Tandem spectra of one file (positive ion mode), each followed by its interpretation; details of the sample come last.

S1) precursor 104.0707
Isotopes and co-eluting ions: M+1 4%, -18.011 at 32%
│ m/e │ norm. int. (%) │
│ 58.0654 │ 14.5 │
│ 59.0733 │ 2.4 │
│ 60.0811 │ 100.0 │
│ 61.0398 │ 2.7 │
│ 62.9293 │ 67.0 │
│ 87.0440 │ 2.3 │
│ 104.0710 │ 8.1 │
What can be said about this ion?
Ion C4H10NO2+, likely [M+H]+ of C4H9NO2; structure open. Retention time: 3.5 min. Collision energy 30.
Structure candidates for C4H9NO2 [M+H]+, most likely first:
- N-Ethylglycine, CCNCC(=O)O (0.23)
- 2-aminobutyric acid, CCC(N)C(=O)O (0.11)
- Dimethylglycine, CN(C)CC(=O)O (0.06)
- Methyl L-alaninate, COC(=O)C(C)N (0.04)
- none of these (0.56)
Assigned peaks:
- 104.0710 = C4H10NO2+ (precursor)
- 60.0811 = C3H10N+
- 58.0654 = C3H8N+

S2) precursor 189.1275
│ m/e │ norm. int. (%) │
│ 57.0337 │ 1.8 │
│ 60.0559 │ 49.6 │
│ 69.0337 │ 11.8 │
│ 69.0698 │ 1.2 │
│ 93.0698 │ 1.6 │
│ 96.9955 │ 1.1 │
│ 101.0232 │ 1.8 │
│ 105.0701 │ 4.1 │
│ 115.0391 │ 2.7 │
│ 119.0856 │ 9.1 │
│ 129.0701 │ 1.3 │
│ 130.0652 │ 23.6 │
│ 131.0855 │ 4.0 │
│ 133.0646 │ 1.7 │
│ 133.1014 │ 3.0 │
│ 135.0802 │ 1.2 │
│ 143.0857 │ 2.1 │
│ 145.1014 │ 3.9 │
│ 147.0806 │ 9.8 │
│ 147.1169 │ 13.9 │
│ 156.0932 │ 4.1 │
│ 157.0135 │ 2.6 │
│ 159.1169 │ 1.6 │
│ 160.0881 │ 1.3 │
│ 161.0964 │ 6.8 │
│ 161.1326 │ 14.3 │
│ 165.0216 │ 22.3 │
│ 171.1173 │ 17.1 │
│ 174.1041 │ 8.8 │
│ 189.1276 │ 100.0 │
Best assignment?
Ion formula C13H17O+; adduct and structure open. May be an in-source fragment. The spectrum may be mixed. Retention time: 3.5 min. Collision energy 30.

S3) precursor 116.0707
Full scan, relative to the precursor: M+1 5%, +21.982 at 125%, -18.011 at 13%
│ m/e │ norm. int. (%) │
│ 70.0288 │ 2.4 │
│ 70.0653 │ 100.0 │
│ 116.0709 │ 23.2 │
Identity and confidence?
Ion C5H10NO2+, likely [M+H]+ of C5H9NO2; structure open. This scan alone may not settle the call. Retention time: 3.5 min. Collision energy 30.
Structure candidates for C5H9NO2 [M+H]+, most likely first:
- Proline, O=C(O)C1CCCN1 (0.32)
- none of these (0.68)
Assigned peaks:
- 116.0709 = C5H10NO2+ (precursor)
- 70.0653 = C4H8N+

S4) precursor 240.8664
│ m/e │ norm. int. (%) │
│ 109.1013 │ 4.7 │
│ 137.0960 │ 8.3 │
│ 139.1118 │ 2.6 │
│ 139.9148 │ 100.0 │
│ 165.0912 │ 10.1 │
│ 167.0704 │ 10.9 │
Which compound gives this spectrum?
No formula scored well. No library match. Retention time: 3.5 min. Collision energy 30.

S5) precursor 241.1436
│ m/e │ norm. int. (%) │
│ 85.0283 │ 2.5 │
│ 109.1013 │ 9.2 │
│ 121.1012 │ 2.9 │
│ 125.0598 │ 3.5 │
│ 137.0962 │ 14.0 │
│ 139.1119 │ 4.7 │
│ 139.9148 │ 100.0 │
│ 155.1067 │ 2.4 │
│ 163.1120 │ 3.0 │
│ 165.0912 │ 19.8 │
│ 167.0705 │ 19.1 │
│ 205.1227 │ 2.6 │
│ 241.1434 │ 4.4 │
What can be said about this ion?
Ion C13H21O4+, likely [M+H]+ of C13H20O4; structure open. Much of the strong signal is not assigned to this ion. The spectrum may be mixed. Retention time: 3.5 min. Collision energy 30.

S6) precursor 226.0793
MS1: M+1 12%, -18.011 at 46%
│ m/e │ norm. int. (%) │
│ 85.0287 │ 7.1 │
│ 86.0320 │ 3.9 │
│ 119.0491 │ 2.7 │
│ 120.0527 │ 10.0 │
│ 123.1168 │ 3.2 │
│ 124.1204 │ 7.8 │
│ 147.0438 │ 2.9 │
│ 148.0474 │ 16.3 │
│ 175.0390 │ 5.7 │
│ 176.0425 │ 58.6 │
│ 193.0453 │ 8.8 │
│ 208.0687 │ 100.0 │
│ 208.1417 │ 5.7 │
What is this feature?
Ion formula C11H13O5+; adduct and structure open. The selected precursor is its M+1 isotope peak. Retention time: 3.5 min. Collision energy 30.

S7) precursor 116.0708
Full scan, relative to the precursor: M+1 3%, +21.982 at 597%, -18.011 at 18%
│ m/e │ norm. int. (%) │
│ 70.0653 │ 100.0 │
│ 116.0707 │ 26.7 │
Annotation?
Ion C5H10NO2+, likely [M+H]+ of C5H9NO2; structure open. This scan alone may not settle the call. Retention time: 3.6 min. Collision energy 30.
Structure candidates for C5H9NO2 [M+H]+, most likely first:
- Proline, O=C(O)C1CCCN1 (0.32)
- none of these (0.68)
Assigned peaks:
- 116.0707 = C5H10NO2+ (precursor)
- 70.0653 = C4H8N+

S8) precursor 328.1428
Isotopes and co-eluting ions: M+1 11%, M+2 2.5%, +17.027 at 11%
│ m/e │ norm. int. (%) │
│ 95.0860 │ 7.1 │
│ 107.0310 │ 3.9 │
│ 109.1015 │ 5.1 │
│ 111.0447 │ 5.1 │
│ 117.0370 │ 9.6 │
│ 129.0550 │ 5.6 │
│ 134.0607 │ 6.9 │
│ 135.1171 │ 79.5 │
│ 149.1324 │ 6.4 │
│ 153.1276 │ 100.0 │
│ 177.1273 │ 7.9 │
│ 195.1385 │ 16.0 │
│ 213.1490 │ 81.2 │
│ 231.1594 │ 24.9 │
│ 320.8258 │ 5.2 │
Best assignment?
Ion C12H26NO7S+, likely [M+NH4]+ of C12H22O7S; structure open. Retention time: 3.6 min. Collision energy 30.
Assigned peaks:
- 231.1594 = C12H23O4+
- 177.1273 = C12H17O+
- 153.1276 = C10H17O+
- 149.1324 = C11H17+
- 135.1171 = C10H15+
- 129.0550 = C6H9O3+
- 117.0370 = C5H9OS+
- 111.0447 = C6H7O2+
- 109.1015 = C8H13+
- 95.0860 = C7H11+

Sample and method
Source: Arabidopsis thaliana
Instrument: Thermo Q Exactive HF hybrid Orbitrap
Method: HILIC amide, positive mode
Material: plant tissue
Study: Arabidopsis Nit1 knockout metabolomics
